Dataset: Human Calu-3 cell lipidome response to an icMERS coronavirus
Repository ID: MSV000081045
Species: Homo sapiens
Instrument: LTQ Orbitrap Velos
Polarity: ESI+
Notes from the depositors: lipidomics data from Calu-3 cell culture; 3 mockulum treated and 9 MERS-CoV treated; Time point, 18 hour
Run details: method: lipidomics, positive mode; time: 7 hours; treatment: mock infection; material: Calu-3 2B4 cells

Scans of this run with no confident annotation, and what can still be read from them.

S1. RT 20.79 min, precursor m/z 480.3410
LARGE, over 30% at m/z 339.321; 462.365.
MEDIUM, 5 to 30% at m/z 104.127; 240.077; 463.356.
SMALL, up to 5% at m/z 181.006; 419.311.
Composition C24H51NO6P+; not identified further. A better scan would help confirm this. Some main peaks are unassigned, so the spectrum may be mixed.

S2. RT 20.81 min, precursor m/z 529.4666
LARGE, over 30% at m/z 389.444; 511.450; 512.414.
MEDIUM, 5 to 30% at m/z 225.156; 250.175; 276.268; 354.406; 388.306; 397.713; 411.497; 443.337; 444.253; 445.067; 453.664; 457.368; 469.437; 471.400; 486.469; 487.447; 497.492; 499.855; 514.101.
Composition C32H62N2NaO2+; not identified further. This ion alone may not settle the call.

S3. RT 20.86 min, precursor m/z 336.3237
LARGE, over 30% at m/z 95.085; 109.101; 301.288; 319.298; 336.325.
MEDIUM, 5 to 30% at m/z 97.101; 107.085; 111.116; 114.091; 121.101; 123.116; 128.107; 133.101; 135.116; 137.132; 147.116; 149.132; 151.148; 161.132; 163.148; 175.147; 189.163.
A weak lead: FA 22:2 amide, C22H41NO, [M+H]+.
Peak formulas, by exact mass: 336.325 C22H42NO+ precursor | 319.298 C22H39O+ (loss of NH3) | 301.288 C22H37+ (loss of H2O + NH3) | 175.147 C13H19+ | 163.148 C12H19+ | 161.132 C12H17+ | 151.148 C11H19+ | 149.132 C11H17+ | 147.116 C11H15+ | 137.132 C10H17+ | 135.116 C10H15+ | 133.101 C10H13+ | 128.107 C7H14NO+ | 123.116 C9H15+ | 121.101 C9H13+ | 114.091 C6H12NO+ | 111.116 C8H15+ | 109.101 C8H13+ | 107.085 C8H11+ | 97.101 C7H13+ | 95.085 C7H11+

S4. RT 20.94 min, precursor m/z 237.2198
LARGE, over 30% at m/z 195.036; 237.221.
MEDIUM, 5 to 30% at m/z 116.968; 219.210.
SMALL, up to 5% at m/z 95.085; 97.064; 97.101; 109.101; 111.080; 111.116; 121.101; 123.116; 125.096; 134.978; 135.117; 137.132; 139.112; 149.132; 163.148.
Composition C16H29O+; not identified further.

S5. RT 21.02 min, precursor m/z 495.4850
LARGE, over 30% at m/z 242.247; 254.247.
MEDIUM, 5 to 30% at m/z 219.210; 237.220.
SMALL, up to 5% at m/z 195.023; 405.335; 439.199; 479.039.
Tentative composition C31H63N2O2+.
Chance of each structure for C31H62N2O2 [M+H]+: N-[(pentadecanoylamino)methyl]pentadecanamide, CCCCCCCCCCCCCCC(=O)NCNC(=O)CCCCCCCCCCCCCC (0.24) | other (0.76)
Peak formulas, by exact mass: 254.247 C16H32NO+ | 242.247 C15H32NO+ | 237.220 C16H29O+ | 219.210 C16H27+

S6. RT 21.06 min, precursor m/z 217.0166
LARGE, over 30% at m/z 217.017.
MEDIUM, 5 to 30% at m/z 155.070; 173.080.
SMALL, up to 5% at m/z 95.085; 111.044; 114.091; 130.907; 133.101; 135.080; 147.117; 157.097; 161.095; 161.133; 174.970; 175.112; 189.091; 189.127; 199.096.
Neutral losses: C3H6 to 174.970. By mass alone: 111.044 C6H7O2+. Formula: undetermined. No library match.

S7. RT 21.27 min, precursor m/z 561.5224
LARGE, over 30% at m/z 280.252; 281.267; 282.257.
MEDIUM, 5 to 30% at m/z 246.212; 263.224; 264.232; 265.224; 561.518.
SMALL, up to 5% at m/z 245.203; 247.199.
Tentative composition C36H67N2O2+. The selected precursor is its M+2 isotope peak.

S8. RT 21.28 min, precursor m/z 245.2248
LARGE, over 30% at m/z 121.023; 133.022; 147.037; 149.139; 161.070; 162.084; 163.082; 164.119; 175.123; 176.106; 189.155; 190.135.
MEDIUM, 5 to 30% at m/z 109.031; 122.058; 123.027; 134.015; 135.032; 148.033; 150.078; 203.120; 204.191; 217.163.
Tentative composition C18H29+. This ion alone may not settle the call. Some main peaks are unassigned, so the spectrum may be mixed.
